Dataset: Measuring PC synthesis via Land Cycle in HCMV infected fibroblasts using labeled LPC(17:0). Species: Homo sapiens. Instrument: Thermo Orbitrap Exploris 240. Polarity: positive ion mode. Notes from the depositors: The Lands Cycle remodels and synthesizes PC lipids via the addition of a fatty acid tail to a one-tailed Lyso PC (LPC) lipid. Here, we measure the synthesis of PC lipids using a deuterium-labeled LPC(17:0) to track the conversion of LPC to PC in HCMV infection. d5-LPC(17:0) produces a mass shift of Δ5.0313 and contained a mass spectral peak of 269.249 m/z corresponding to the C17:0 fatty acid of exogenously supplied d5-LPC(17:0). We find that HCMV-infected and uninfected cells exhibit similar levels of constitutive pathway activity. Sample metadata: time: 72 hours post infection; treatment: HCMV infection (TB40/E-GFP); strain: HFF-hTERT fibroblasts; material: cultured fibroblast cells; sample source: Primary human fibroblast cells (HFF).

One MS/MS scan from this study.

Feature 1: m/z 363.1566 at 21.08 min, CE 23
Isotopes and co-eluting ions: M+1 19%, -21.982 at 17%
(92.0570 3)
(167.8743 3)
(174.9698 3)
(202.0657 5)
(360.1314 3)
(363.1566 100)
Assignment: Ion formula probably C21H24NaO4+. This ion alone may not settle the call.
